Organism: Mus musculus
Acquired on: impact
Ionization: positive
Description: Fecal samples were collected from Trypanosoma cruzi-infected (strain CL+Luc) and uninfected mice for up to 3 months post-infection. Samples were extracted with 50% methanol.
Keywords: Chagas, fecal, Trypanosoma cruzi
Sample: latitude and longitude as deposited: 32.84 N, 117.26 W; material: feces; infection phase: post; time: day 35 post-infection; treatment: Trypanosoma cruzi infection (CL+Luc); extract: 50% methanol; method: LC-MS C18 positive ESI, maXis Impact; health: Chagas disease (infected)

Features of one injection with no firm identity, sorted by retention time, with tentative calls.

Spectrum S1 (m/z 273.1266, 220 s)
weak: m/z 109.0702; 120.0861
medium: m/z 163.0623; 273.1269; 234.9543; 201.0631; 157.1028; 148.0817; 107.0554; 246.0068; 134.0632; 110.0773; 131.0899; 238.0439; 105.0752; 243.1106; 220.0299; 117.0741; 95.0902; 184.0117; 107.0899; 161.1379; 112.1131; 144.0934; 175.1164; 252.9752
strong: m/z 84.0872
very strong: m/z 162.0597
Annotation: Low-mass fragments fit 157.1028 C12H13+, 112.1131 C7H14N+.

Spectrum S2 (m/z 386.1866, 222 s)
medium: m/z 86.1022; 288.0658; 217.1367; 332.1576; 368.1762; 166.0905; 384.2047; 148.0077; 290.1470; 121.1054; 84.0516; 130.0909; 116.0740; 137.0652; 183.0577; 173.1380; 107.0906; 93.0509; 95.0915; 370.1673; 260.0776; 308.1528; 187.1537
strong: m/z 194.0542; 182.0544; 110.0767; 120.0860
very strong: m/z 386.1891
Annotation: Mass differences fit H2O to 368.1762, 3 H2O to 332.1576.

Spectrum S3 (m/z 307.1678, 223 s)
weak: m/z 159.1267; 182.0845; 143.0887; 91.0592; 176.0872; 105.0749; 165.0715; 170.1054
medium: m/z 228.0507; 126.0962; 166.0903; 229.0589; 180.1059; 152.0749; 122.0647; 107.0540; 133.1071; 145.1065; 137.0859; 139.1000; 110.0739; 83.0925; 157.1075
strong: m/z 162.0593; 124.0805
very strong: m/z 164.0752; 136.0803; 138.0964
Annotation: Composition C16H23N2O4+; not identified further. A better scan would help confirm this. Some main peaks are unassigned, so the spectrum may be mixed.

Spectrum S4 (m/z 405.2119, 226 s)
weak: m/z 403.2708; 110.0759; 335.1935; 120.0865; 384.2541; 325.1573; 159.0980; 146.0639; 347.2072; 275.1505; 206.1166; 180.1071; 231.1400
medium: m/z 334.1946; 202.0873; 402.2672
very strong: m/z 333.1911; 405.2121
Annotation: Ion C17H34NaO9+, likely [M+Na]+ of C17H34O9; structure open. (p = 0.85).
Possible structures for C17H34O9 [M+Na]+ (probability): CCOCCOCCOCCOCCOCCOCCOCCC(=O)O 0.24; none of these 0.76

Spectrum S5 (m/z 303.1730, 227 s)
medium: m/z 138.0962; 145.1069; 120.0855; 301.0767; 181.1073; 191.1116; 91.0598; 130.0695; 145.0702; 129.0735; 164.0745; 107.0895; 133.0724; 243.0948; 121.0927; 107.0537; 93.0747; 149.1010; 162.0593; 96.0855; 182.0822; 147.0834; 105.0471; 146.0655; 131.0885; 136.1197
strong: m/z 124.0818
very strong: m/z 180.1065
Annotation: Tentative composition C17H23N2O3+. A better scan would help confirm this. Some main peaks are unassigned, so the spectrum may be mixed.

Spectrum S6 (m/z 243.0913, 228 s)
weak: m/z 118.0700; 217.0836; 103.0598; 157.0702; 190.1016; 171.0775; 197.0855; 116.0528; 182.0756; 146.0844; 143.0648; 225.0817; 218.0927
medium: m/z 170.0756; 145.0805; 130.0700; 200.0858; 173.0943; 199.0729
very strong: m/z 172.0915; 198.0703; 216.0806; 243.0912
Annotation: Tentative composition C12H11N4O2+. A better scan would help confirm this. Some main peaks are unassigned, so the spectrum may be mixed.

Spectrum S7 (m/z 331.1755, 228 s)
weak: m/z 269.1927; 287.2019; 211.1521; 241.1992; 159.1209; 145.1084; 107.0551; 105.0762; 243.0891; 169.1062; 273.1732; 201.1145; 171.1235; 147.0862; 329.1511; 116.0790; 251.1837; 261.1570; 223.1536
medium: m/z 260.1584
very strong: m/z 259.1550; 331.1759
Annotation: Ranked ion formulas (unconfirmed): C20H27O2S+ 0.32.

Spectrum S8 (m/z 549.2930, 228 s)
weak: m/z 434.2306 [C22H32N3O6+]; 213.1641; 180.1054; 269.1541; 117.0788; 233.1681; 121.0893; 156.0720; 243.0910; 414.2419; 240.1813; 261.1685; 126.0964
medium: m/z 120.0857; 100.0811; 239.1792; 260.1719; 147.0885; 264.1457; 288.1672; 86.1018; 241.1586; 267.1748 [C19H23O+]
strong: m/z 263.1426; 287.1636; 116.0753
very strong: m/z 146.0859; 259.1687
Annotation: Tentative composition C27H41N4O8+. (p = 0.63)

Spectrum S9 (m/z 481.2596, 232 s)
weak: m/z 187.1517 [C11H23S+]; 436.2827; 181.1095; 359.1093; 316.1872
medium: m/z 85.0348; 357.2494; 302.1451 [C14H24NO4S+]; 269.1779 [C15H25O4+]; 149.1375; 144.1058; 167.1474; 355.2623 [C19H35N2O4+]; 303.1734 [C14H27N2O3S+]; 225.1645 [C17H21+]; 213.1519; 315.1823; 156.0805 [C11H10N+]; 120.0856 [C5H14NS+]; 110.0755; 320.1575 [C14H26NO5S+]; 297.1730; 479.2657
strong: m/z 126.0266; 180.1060 [C7H18NO2S+]; 231.1624
very strong: m/z 356.2459 [C19H34NO5+]; 481.2586 [C21H41N2O8S+ precursor]
Annotation: Ion C21H41N2O8S+, likely [M+H]+ of C21H40N2O8S; structure open. A better scan would help confirm this. (p = 0.88).
Possible structures for C21H40N2O8S [M+H]+ (probability): C[N+](C)(C)CC(CC(=O)[O-])OC(=O)CCCCCCCCCCC(=O)NCCS(=O)(=O)O (in silico) 0.18; none of these 0.82

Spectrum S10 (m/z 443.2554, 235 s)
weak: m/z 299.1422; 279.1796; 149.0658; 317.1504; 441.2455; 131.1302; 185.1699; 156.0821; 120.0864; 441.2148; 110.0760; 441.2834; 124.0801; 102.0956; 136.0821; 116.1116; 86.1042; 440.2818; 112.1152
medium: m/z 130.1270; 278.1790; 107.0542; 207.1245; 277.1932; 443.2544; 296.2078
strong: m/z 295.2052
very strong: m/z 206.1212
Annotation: Tentative composition C25H35N2O5+. A better scan would help confirm this. Some main peaks are unassigned, so the spectrum may be mixed.

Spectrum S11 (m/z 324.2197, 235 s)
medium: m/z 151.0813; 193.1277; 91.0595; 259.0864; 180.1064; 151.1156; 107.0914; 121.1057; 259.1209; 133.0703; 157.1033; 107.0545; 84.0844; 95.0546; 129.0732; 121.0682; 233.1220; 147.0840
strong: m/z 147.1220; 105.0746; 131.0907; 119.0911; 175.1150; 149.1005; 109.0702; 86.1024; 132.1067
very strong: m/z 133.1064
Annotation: Tentative composition C18H30NO4+. Some main peaks are unassigned, so the spectrum may be mixed.

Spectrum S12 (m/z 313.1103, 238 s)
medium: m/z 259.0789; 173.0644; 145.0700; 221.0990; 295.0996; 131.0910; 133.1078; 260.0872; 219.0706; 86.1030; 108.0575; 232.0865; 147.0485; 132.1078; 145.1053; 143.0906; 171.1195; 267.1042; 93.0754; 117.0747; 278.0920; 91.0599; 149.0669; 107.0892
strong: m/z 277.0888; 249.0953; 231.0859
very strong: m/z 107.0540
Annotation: Ion C18H17O5+, likely [M+H]+ of C18H16O5; structure open. Some main peaks are unassigned, so the spectrum may be mixed.

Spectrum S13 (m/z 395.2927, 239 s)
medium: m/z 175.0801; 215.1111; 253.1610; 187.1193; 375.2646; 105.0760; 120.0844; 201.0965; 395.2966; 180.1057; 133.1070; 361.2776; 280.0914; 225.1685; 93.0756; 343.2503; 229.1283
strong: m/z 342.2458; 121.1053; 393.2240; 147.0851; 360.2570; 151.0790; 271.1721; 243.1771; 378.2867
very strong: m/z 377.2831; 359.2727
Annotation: Tentative composition C22H39N2O4+. A better scan would help confirm this. Some main peaks are unassigned, so the spectrum may be mixed.

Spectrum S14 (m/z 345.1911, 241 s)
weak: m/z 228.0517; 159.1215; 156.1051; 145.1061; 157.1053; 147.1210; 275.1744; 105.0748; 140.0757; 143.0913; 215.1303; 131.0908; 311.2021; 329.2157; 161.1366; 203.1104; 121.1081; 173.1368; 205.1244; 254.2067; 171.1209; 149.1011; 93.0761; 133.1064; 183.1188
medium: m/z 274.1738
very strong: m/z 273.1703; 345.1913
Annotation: Ion C15H30NaO7+, likely [M+Na]+ of C15H30O7; structure open. A better scan would help confirm this. (p = 0.83).
Possible structures for C15H30O7 [M+Na]+ (probability): CCCCOCCOCCOCCOCCOCCC(=O)O 0.39; none of these 0.61

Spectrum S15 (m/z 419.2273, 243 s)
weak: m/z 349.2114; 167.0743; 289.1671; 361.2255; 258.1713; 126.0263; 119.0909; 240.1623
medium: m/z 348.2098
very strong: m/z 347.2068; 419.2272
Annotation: Ion C18H36NaO9+, likely [M+Na]+ of C18H36O9; structure open. Likely class: Carboxylic acids and derivatives. (p = 0.90).
Possible structures for C18H36O9 [M+Na]+ (probability): CCCOCCOCCOCCOCCOCCOCCOCCC(=O)O 0.06; O=C(O)CCOCCCOCCCOCCCOCCCOCC(O)CO (in silico) 0.04; CC(C)OCCOCCOCCOCCOCCOCCOCCC(=O)O 0.04; COCCOCCOCCOCCOCCCOCCCOCCC(=O)O (in silico) 0.03; none of these 0.83

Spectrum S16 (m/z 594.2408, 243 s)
weak: m/z 378.1767; 229.1609 [C16H21O+]; 496.2761 [C26H42NO6S+ (loss of H2O4S)]; 199.1527 [C12H23S+]; 225.1686 [C14H25S+]; 318.2329; 235.1511; 337.2479; 408.2218; 209.1370; 254.1658; 243.1783
medium: m/z 336.2426; 353.2519; 461.2574; 126.0270; 227.1463; 317.2289; 253.1619; 480.2675; 354.2545; 352.1589 [C18H26NO4S+]; 462.2573
strong: m/z 479.2673; 208.0674
very strong: m/z 478.2643; 335.2400; 460.2534
Annotation: Ion C26H44NO10S2+, likely [M+H]+ of C26H43NO10S2; structure open. Likely class: Steroids and steroid derivatives. (p = 0.86).
Possible structures for C26H43NO10S2 [M+H]+ (probability): CC(CCC(=O)NCCS(=O)(=O)O)C1CCC2C3C(=O)CC4CC(OS(=O)(=O)O)CCC4(C)C3CC(O)C12C (in silico) 0.04; CC(CCC(=O)NCCS(=O)(=O)O)C1CCC2C3C(OS(=O)(=O)O)CC4CC(=O)CCC4(C)C3CC(O)C12C (in silico) 0.03; CC(CCC(=O)NCCS(=O)(=O)O)C1CCC2C3C(O)CC4CC(=O)CCC4(C)C3CC(OS(=O)(=O)O)C12C (in silico) 0.03; none of these 0.90

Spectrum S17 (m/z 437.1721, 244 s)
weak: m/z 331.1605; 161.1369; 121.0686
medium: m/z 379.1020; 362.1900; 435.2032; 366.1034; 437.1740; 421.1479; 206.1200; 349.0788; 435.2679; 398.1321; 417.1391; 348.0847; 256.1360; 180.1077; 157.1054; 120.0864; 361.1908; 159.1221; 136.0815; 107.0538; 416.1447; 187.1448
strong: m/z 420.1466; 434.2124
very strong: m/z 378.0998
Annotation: Mass differences fit NH3 to 420.1466, C3H9N to 378.0998. Ranked ion formulas (unconfirmed): C21H29N2O6S+ 0.10.

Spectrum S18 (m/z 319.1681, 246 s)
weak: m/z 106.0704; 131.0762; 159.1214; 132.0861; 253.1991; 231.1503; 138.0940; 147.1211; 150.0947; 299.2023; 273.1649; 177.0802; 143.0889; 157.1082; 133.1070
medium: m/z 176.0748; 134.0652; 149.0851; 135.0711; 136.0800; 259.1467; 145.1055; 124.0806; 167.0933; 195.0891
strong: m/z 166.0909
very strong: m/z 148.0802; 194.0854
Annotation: Tentative composition C17H23N2O4+. A better scan would help confirm this. Some main peaks are unassigned, so the spectrum may be mixed.

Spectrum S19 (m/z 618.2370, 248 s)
weak: m/z 501.2176
medium: m/z 538.2778; 522.2513; 396.2616; 337.2539; 463.2749; 537.2430; 500.2165; 504.2571; 539.2828; 518.2286; 359.2386; 486.2486; 377.2495; 464.2701; 338.2583; 523.2521; 413.2682 [C24H38NaO4+]
strong: m/z 536.2379; 462.2686; 521.2722; 503.2641; 485.2541
very strong: m/z 520.2714 [C26H43NNaO6S+ (loss of H2O4S)]; 502.2617; 484.2508; 148.0085 [C4H6NO3S+]; 395.2578
Annotation: [M+Na]+ of C26H45NO10S2; a weak lead is 3-Sulfocholyltaurine, CC(CCC(=O)NCCS(=O)(=O)O)C1CCC2C3C(O)CC4CC(OS(=O)(=O)O)CCC4(C)C3CC(O)C12C or something close to it. (p = 0.51).
Possible structures for C26H45NO10S2 [M+Na]+ (probability): 3-Sulfocholyltaurine, CC(CCC(=O)NCCS(=O)(=O)O)C1CCC2C3C(O)CC4CC(OS(=O)(=O)O)CCC4(C)C3CC(O)C12C 0.13; CC(CCC(=O)NCCS(=O)(=O)O)C1CCC2C3C(OS(=O)(=O)O)CC4CC(O)CCC4(C)C3CC(O)C12C 0.09; CC(CCC(=O)NCCS(=O)(=O)O)C1CCC2C3C(OS(=O)(=O)O)C(O)C4CC(O)CCC4(C)C3CCC12C 0.07; none of these 0.71
